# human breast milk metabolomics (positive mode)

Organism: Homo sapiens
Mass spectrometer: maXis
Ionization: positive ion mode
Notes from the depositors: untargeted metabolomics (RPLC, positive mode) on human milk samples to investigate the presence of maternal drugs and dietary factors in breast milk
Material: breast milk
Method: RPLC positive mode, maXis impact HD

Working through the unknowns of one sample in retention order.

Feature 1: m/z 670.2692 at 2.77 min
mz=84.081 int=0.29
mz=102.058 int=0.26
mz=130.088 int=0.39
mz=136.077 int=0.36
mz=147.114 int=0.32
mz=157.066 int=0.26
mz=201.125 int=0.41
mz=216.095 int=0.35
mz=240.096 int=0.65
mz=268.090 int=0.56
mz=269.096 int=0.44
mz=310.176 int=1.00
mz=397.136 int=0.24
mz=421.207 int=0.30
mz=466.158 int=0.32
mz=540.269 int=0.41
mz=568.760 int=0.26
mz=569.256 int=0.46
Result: By mass alone: 84.081 C5H10N+. Often a marker: 84.081 (lysine or pipecolate immonium); isomers are possible. Ranked ion formulas (unconfirmed): C26H44N3O17+ (87% of fragment height). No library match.

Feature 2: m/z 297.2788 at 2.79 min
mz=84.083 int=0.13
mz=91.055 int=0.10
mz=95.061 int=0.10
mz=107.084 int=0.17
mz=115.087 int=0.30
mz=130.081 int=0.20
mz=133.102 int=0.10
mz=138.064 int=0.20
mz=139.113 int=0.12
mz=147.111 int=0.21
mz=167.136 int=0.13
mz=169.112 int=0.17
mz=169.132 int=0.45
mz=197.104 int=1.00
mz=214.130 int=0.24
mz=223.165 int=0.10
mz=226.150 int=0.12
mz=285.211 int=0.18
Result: By mass alone: 95.061 C5H7N2+, 91.055 C7H7+. No formula scored well. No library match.

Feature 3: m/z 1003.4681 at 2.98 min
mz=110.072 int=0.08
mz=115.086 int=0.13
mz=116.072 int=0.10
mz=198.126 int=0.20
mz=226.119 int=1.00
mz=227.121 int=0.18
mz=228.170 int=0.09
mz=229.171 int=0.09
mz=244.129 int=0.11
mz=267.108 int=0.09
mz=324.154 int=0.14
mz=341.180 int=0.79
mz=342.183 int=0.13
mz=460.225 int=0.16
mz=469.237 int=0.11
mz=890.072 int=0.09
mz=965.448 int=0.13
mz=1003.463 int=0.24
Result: By mass alone: 116.072 C5H10NO2+, 115.086 C5H11N2O+. No formula scored well. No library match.
